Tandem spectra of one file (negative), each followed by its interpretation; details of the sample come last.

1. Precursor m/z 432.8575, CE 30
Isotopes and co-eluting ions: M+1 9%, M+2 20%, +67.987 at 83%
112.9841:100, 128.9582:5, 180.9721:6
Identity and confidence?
Reads as inorganic or metal-containing ion. Retention 92 s.

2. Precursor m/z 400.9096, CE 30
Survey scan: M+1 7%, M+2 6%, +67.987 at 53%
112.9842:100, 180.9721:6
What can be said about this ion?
Reads as salt cluster ion (C6H6O12Na4K-). Retention 92 s.

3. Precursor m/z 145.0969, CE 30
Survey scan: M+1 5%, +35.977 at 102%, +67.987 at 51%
59.0123:7 [C2H3O2- loss of C4H10N2], 73.0278:2 [C3H5O2- loss of C3H8N2], 74.0231:2 [C2H4NO2- loss of C4H9N], 84.0441:2 [C4H6NO- loss of C2H7NO], 85.0085:1, 102.0546:6 [C4H8NO2- loss of C2H5N], 109.0395:3, 127.0498:8, 128.0340:7, 145.0970:100 [precursor]
What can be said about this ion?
Ion C6H13N2O2-, likely [M-H]- of C6H14N2O2; structure open. Retention 92 s.

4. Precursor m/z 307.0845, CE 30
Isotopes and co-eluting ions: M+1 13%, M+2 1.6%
85.0086:39, 101.0229:27 [C4H5O3-], 113.0229:44 [C5H5O3-], 145.0302:58 [C6H9O2S-], 145.0970:100, 157.0301:29 [C7H9O2S-], 187.0410:71 [C8H11O3S-], 217.0520:74 [C9H13O4S- loss of C3H6O3], 247.0630:39 [C10H15O5S- loss of C2H4O2], 307.0847:67 [precursor]
Which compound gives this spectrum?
Best ion formula, uncertain: C12H19O7S-. The call may need more than this one scan. Retention 92 s.

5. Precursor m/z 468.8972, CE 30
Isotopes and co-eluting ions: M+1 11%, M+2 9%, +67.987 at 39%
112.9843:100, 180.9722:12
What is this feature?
Reads as salt cluster ion (C7H3O10F6Na3K-). Retention 92 s.

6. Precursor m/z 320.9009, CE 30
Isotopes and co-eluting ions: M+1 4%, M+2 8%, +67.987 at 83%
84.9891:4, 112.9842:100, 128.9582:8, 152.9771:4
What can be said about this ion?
Reads as inorganic or metal-containing ion. Retention 93 s.

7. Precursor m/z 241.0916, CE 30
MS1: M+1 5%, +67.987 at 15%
131.0813:88 [C5H11N2O2-], 156.0767:7 [C6H10N3O2- loss of CH4NNaO2], 173.1034:100 [C6H13N4O2- loss of CHNaO2]
Annotation?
[M-H+HCOONa]- of C6H14N4O2; best candidate, uncertain: Arginine, NC(N)=NCCCC(N)C(=O)O. This ion alone may not settle the call. Retention 93 s.

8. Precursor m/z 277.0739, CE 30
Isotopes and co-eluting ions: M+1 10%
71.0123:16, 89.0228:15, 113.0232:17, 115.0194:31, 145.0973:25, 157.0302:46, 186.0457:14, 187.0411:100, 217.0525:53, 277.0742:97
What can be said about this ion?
Mass differences fit C2H4O2 to 217.0525. Fragments with one fitting formula: 113.0232 C5H5O3-, 89.0228 C3H5O3-, 71.0123 C3H3O2-. Commonly read as 113.0232 (hexuronic acid or hexose fragment), 89.0228 (lactate), though other structures fit. Formula: undetermined. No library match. Retention 94 s.

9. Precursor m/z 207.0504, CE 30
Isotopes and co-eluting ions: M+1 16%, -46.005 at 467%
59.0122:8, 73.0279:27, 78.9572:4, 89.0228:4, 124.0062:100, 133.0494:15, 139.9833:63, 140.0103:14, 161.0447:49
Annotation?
Best ion formula, uncertain: C7H11O7-. Much of the strong signal is not assigned to this ion. Retention 94 s.

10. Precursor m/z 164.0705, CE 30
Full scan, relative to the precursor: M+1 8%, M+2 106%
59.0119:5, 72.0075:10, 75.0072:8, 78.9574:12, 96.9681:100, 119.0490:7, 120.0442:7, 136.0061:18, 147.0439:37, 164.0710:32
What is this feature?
Ion formula C9H10NO2-; adduct and structure open. Much of the strong signal is not assigned to this ion. Retention 95 s.

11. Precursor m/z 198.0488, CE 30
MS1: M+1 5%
88.0388:100 [C3H6NO2-], 112.9842:5 [C2H2NaO4- loss of C3H7N3], 130.0609:39 [C4H8N3O2- loss of CHNaO2]
Which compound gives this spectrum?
Ion C5H9N3NaO4-, likely [M-H+HCOONa]- of C4H9N3O2; structure open. Likely class: Carboxylic acids and derivatives. This ion alone may not settle the call. Retention 95 s.

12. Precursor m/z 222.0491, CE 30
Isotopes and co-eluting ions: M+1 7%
154.0611:100 [C6H8N3O2- loss of CHNaO2]
Which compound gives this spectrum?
[M-H+HCOONa]- of C6H9N3O2, probably histidine, NC(Cc1c[nH]cn1)C(=O)O. This ion alone may not settle the call. Retention 95 s.

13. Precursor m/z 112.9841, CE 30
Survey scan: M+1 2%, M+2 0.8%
52.0075:4, 57.0327:8, 68.0498:4, 68.9941:100 [CF3- loss of CO2], 69.0327:4, 84.0197:5, 84.9888:31 [CF3O- loss of CO], 85.0278:42, 112.9839:10 [precursor]
Annotation?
[M-H]- of C2HF3O2, probably Trifluoroacetic acid, O=C(O)C(F)(F)F. A better scan would help confirm this. Retention 96 s.
Chance of each structure for C2HF3O2 [M-H]-: Trifluoroacetic acid, O=C(O)C(F)(F)F, p=0.77; other, p=0.23

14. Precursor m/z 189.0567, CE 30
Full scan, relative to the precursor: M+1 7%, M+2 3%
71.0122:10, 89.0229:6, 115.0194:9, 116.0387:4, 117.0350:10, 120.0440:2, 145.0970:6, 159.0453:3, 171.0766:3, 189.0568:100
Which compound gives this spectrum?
Mass differences fit CH2O to 159.0453. Fragments with one fitting formula: 89.0229 C3H5O3-, 71.0122 C3H3O2-. Commonly read as 89.0229 (lactate), though other structures fit. Formula: undetermined. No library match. Retention 96 s.

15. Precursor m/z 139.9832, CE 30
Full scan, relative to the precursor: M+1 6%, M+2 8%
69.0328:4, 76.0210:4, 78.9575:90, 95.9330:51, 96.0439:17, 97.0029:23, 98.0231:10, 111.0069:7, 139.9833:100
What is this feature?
Ion formula C2H6NO2S2-; adduct and structure open. A better scan would help confirm this. Retention 97 s.

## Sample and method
Sample origin: Mus musculus
Acquired on: Thermo Q Exactive Orbitrap
Time: day 21 after surgery
Method: negative mode
Strain: C57BL/6
Treatment: unilateral ischemia-reperfusion (UIR)
Material: kidney
This injection: surgery: UIR
Project: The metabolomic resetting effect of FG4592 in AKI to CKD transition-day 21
